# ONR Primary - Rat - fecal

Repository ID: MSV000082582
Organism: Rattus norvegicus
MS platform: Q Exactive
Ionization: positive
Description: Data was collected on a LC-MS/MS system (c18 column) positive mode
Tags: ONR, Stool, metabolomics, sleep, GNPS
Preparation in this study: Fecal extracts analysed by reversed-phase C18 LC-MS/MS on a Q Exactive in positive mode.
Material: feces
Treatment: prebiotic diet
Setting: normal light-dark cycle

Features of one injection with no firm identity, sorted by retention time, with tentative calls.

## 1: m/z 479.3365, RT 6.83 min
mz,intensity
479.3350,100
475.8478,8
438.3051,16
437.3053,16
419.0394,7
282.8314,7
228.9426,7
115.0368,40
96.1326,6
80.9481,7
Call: Tentative composition C26H48NaO6+. This scan alone may not settle the call.

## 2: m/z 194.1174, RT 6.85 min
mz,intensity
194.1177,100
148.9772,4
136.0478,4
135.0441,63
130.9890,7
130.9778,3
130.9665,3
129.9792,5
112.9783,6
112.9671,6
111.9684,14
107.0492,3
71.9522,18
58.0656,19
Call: Ion C11H16NO2+, likely [M]+ of C11H16NO2; structure open. Estimated probability 0.81.
Ranked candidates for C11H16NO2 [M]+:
  (4-carboxyphenyl)methyl-trimethylazanium, C[N+](C)(C)Cc1ccc(C(=O)O)cc1 0.48
  (3-carboxyphenyl)methyl-trimethylazanium, C[N+](C)(C)Cc1cccc(C(=O)O)c1 0.03
  none of these 0.49
Peaks:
  m/z 194.1177 C11H16NO2+ (precursor)
  m/z 135.0441 C8H7O2+
  m/z 107.0492 C7H7O+
  m/z 58.0656 C3H8N+

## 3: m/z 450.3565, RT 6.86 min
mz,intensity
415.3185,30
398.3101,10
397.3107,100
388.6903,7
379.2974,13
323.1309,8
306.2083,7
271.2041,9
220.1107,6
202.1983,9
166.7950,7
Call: Ion C27H48NO4+, likely [M+NH4]+ of C27H44O4; structure open. This scan alone may not settle the call. Estimated probability 0.71.
Ranked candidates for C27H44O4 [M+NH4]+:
  3beta,7alpha-Dihydroxy-5-cholestenoate, CC(CCCC(C)C1CCC2C3C(O)C=C4CC(O)CCC4(C)C3CCC12C)C(=O)O 0.12
  none of these 0.88
Peaks:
  m/z 397.3107 C27H41O2+

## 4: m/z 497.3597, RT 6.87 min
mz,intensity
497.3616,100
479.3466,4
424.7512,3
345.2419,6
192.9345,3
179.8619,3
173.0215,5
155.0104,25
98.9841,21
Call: Tentative composition C30H50NaO4+. This scan alone may not settle the call. Estimated probability 0.77.
Ranked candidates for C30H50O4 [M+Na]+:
  Bryodulcosigenin, CC(CCC(O)C(C)(C)O)C1CCC2(C)C3CC=C4C(CCC(O)C4(C)C)C3(C)C(=O)CC12C 0.28
  none of these 0.72
Peaks:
  m/z 497.3616 C30H50NaO4+ (precursor)
  m/z 345.2419 C22H33O3+
  m/z 173.0215 C8H6NaO3+

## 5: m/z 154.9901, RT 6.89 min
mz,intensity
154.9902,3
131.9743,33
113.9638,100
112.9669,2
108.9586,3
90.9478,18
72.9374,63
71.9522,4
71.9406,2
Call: Reads as inorganic or metal-containing ion. Estimated probability 0.80.

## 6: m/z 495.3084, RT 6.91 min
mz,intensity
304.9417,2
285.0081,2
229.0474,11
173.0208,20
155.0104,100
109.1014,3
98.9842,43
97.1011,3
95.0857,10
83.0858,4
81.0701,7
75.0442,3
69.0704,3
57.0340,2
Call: Ion C24H48O8P+, likely [M+H]+ of C24H47O8P; structure open. Likely class: Glycerophospholipids. Estimated probability 0.99.
Peaks:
  m/z 229.0474 C6H14O7P+
  m/z 173.0208 C3H10O6P+
  m/z 155.0104 C3H8O5P+
  m/z 98.9842 H4O4P+
  m/z 95.0857 C7H11+
  m/z 81.0701 C6H9+

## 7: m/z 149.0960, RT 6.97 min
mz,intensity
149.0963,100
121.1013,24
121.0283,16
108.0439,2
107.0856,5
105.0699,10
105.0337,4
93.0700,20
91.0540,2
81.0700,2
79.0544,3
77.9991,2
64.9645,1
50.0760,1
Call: Ion C10H13O+, likely [M+H]+ of C10H12O; structure open. Estimated probability 0.70.
Ranked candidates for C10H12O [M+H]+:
  Mesitaldehyde, Cc1cc(C)c(C=O)c(C)c1 0.09
  Cuminaldehyde, CC(C)c1ccc(C=O)cc1 0.03
  2,4,5-trimethylbenzaldehyde, Cc1cc(C)c(C=O)cc1C 0.03
  none of these 0.85
Peaks:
  m/z 149.0963 C10H13O+ (precursor)
  m/z 121.1013 C9H13+
  m/z 107.0856 C8H11+
  m/z 105.0699 C8H9+
  m/z 105.0337 C7H5O+
  m/z 93.0700 C7H9+
  m/z 91.0540 C7H7+
  m/z 81.0700 C6H9+
  m/z 79.0544 C6H7+

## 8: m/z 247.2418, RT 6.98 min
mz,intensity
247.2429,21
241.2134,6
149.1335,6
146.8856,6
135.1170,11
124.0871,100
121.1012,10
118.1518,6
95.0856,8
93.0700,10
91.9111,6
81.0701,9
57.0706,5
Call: Composition C18H31+; not identified further. This scan alone may not settle the call. Much of the strong signal is not assigned to this ion.

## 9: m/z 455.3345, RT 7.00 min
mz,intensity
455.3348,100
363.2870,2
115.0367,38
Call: Ion C24H48NaO6+, likely [M+Na]+ of C24H48O6; structure open. Estimated probability 1.00.
Peaks:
  m/z 455.3348 C24H48NaO6+ (precursor)
  m/z 363.2870 C21H40NaO3+
  m/z 115.0367 C3H8NaO3+

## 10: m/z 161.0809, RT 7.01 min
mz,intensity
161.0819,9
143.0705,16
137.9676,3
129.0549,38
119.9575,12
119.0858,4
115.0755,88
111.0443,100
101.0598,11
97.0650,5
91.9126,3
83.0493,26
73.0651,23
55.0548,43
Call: Tentatively Methyl hexanedioate, COC(=O)CCCCC(=O)O (C7H12O4, [M+H]+). Estimated probability 0.54.
Ranked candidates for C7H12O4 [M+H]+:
  Methyl hexanedioate, COC(=O)CCCCC(=O)O 0.54
  pimelic acid, O=C(O)CCCCCC(=O)O 0.07
  none of these 0.39
Peaks:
  m/z 161.0819 C7H13O4+ (precursor)
  m/z 143.0705 C7H11O3+
  m/z 129.0549 C6H9O3+
  m/z 115.0755 C6H11O2+
  m/z 111.0443 C6H7O2+
  m/z 101.0598 C5H9O2+
  m/z 97.0650 C6H9O+
  m/z 83.0493 C5H7O+
  m/z 73.0651 C4H9O+
  m/z 55.0548 C4H7+

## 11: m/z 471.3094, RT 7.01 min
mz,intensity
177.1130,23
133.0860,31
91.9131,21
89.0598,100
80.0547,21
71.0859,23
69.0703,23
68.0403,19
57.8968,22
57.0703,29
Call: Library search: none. No confident formula. Small ions: 133.0860 C6H13O3+, 89.0598 C4H9O2+, 71.0859 C5H11+, 69.0703 C5H9+, 57.0703 C4H9+.

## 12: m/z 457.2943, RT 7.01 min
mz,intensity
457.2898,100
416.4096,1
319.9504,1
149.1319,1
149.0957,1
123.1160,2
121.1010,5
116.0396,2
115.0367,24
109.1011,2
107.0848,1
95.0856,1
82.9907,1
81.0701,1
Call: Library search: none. No confident formula. Small ions: 121.1010 C9H13+, 109.1011 C8H13+, 95.0856 C7H11+, 81.0701 C6H9+.

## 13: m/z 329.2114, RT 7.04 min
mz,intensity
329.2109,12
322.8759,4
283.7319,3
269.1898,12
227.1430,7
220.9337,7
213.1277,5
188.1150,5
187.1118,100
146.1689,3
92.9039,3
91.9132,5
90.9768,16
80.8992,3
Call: Ion C21H29O3+, likely [M+H]+ of C21H28O3; structure open. Likely class: Prenol lipids. This scan alone may not settle the call. Estimated probability 0.89.
Ranked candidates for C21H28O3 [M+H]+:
  methyl 7-oxodehydroabietate, COC(=O)C1(C)CCCC2(C)c3ccc(C(C)C)cc3C(=O)CC12 0.44
  COC(=O)C1(C)CCCC2(C)c3cc(O)c(C(C)C)cc3C=CC12 0.09
  C=C(C)c1cc(O)cc2c1CCC1C(C)(C(=O)OC)CCCC21C 0.08
  none of these 0.39
Peaks:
  m/z 329.2109 C21H29O3+ (precursor)
  m/z 269.1898 C19H25O+
  m/z 227.1430 C16H19O+
  m/z 213.1277 C15H17O+
  m/z 187.1118 C13H15O+

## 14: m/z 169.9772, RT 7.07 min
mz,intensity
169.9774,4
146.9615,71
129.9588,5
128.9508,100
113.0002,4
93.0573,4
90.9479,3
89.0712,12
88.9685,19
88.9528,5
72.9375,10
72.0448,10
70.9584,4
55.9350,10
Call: Reads as inorganic or metal-containing ion. Estimated probability 0.80.

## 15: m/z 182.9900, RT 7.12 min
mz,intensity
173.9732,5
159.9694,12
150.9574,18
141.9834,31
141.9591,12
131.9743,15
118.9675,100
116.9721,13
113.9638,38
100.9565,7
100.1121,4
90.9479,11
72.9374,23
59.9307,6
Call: Reads as inorganic or metal-containing ion. Estimated probability 0.80.

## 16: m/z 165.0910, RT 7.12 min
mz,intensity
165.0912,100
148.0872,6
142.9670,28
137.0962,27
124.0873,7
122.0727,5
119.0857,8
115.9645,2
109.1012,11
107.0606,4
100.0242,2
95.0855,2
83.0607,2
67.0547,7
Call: Ion C10H13O2+, likely [M+H]+ of C10H12O2; structure open. Estimated probability 0.72.
Ranked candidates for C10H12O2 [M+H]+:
  Duroquinone, CC1=C(C)C(=O)C(C)=C(C)C1=O 0.37
  CC1=C2CCC(C)C=C2OC1=O 0.04
  none of these 0.59
Peaks:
  m/z 165.0912 C10H13O2+ (precursor)
  m/z 137.0962 C9H13O+
  m/z 122.0727 C8H10O+•
  m/z 119.0857 C9H11+
  m/z 109.1012 C8H13+
  m/z 95.0855 C7H11+
  m/z 67.0547 C5H7+

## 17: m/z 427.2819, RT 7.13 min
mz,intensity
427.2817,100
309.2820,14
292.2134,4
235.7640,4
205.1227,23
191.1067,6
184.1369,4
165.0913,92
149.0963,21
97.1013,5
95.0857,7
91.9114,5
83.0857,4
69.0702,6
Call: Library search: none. Formula candidates: C25H40NaO4+ (score 0.16, explains 67%). Small ions: 149.0963 C10H13O+, 97.1013 C7H13+, 95.0857 C7H11+, 69.0702 C5H9+.

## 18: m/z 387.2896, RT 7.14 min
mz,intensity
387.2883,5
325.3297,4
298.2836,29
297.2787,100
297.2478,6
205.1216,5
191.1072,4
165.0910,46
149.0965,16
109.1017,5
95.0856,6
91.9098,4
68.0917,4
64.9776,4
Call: Tentative composition C25H39O3+.

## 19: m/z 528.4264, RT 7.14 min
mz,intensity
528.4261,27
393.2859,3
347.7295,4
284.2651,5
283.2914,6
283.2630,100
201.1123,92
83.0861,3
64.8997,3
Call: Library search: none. Formula candidates: C30H58NO6+ (score 0.68, explains 68%). Assuming C30H58NO6+: assigned ions: 283.2630 C18H35O2+, 201.1123 C10H17O4+.

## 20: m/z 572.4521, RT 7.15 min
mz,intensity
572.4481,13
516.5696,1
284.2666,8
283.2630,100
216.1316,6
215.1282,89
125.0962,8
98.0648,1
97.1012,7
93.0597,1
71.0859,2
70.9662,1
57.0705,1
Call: Tentative composition C32H62NO7+. Estimated probability 0.67.
Ranked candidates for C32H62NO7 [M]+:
  CCCCCCCCCCCCCCCC(=O)OCC[N+](C)(CCO)CCOC(=O)CCCCCCCC(=O)O (in silico) 0.14
  none of these 0.86
Peaks:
  m/z 572.4481 C32H62NO7+ (precursor)
  m/z 283.2630 C18H35O2+
  m/z 215.1282 C11H19O4+
  m/z 125.0962 C8H13O+
  m/z 97.1012 C7H13+

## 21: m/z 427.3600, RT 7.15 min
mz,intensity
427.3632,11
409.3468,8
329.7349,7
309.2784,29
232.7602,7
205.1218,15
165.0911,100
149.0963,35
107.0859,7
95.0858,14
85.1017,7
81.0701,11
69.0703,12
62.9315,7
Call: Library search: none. Formula candidates: C26H51O2S+ (score 0.70, explains 68%). Assuming C26H51O2S+: fragment formulas: 309.2784 C20H37O2+, 149.0963 C10H13O+, 107.0859 C8H11+, 95.0858 C7H11+, 85.1017 C6H13+, 81.0701 C6H9+, 69.0703 C5H9+.

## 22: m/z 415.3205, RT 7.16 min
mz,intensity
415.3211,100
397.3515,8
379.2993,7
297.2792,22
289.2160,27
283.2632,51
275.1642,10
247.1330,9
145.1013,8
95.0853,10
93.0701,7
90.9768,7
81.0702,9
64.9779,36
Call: Tentative composition C27H43O3+. Likely class: Steroids and steroid derivatives. Estimated probability 0.70.
Ranked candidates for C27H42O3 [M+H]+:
  CC(C)CCCC1C(=O)OCC23CC=C4C(CCC5CC(O)CCC45C)C2CCC13 0.12
  diosgenin, CC1CCC2(OC1)OC1CC3C4CC=C5CC(O)CCC5(C)C4CCC3(C)C1C2C 0.05
  delta7-Dafachronic acid, CC(CCCC(C)C1CCC2C3=CCC4CC(=O)CCC4(C)C3CCC21C)C(=O)O 0.04
  none of these 0.79
Peaks:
  m/z 415.3211 C27H43O3+ (precursor)
  m/z 379.2993 C27H39O+
  m/z 297.2792 C19H37O2+
  m/z 289.2160 C19H29O2+
  m/z 283.2632 C18H35O2+
  m/z 275.1642 C17H23O3+
  m/z 247.1330 C15H19O3+
  m/z 145.1013 C11H13+
  m/z 95.0853 C7H11+
  m/z 93.0701 C7H9+
  m/z 81.0702 C6H9+

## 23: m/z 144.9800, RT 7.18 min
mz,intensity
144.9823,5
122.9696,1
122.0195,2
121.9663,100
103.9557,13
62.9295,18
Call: Reads as inorganic or metal-containing ion. This scan alone may not settle the call. Estimated probability 0.78.

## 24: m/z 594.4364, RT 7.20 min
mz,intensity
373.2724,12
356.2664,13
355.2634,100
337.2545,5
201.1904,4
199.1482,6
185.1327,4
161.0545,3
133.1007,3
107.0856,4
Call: Ion C34H60NO7+, likely [M+NH4]+ of C34H56O7; structure open. Much of the strong signal is not assigned to this ion.

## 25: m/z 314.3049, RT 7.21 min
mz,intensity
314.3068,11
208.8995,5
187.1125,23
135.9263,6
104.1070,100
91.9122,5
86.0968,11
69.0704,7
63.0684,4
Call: Tentative composition C19H40NO2+. Estimated probability 0.75.
Ranked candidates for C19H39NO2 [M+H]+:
  N-[(2R)-1-hydroxy-3-methylbutan-2-yl]tetradecanamide, CCCCCCCCCCCCCC(=O)NC(CO)C(C)C 0.23
  none of these 0.77
Peaks:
  m/z 314.3068 C19H40NO2+ (precursor)
  m/z 104.1070 C5H14NO+
  m/z 86.0968 C5H12N+
  m/z 69.0704 C5H9+

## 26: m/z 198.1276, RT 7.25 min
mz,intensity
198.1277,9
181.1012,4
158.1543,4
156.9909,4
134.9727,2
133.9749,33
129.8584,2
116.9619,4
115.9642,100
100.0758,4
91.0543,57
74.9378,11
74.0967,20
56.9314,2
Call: Composition C14H16N+; not identified further. Much of the strong signal is not assigned to this ion.

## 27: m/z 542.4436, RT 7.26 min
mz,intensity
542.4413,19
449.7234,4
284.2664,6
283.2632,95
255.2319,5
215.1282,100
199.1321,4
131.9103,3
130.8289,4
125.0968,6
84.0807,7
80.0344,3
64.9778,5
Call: Tentative composition C31H60NO6+. Estimated probability 0.67.
Ranked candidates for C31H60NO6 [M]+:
  CCCCCCCCCCCCCCCC(=O)OCC[N+](C)(C)CCOC(=O)CCCCCCCC(=O)O (in silico) 0.15
  none of these 0.85
Peaks:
  m/z 542.4413 C31H60NO6+ (precursor)
  m/z 283.2632 C18H35O2+
  m/z 255.2319 C16H31O2+
  m/z 215.1282 C11H19O4+
  m/z 199.1321 C11H19O3+
  m/z 125.0968 C8H13O+
  m/z 84.0807 C5H10N+

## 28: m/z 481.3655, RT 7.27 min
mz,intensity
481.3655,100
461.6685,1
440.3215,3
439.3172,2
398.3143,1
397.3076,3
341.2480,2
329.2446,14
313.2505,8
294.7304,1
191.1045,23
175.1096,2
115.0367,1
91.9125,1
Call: Tentative composition C30H50NaO3+. Estimated probability 0.71.
Peaks:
  m/z 481.3655 C30H50NaO3+ (precursor)
  m/z 439.3172 C27H44NaO3+
  m/z 397.3076 C25H42NaO2+
  m/z 341.2480 C23H33O2+
  m/z 329.2446 C20H34NaO2+
  m/z 313.2505 C20H34NaO+
  m/z 191.1045 C10H16NaO2+
  m/z 175.1096 C10H16NaO+
  m/z 115.0367 C3H8NaO3+

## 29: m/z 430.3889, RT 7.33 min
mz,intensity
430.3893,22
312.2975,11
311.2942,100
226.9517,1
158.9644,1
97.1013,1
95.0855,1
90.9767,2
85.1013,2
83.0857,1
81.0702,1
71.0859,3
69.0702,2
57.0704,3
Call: [M]+ of C25H52NO4; a weak lead is bis(2-hydroxyethyl)-methyl-(2-octadecanoyloxyethyl)azanium, CCCCCCCCCCCCCCCCCC(=O)OCC[N+](C)(CCO)CCO or something close to it. Estimated probability 0.61.
Ranked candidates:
  bis(2-hydroxyethyl)-methyl-(2-octadecanoyloxyethyl)azanium, CCCCCCCCCCCCCCCCCC(=O)OCC[N+](C)(CCO)CCO as [M]+ 0.61
  2-(2-prop-2-enoxyethoxy)ethyl octadecanoate, C=CCOCCOCCOC(=O)CCCCCCCCCCCCCCCCC as [M+NH4]+ 0.04
  2-[2-[2-(methylamino)ethoxy]ethoxy]ethyl octadecanoate, CCCCCCCCCCCCCCCCCC(=O)OCCOCCOCCNC as [M+H]+ 0.03
  none of these 0.32
Peaks:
  m/z 430.3893 C25H52NO4+ (precursor)
  m/z 311.2942 C20H39O2+
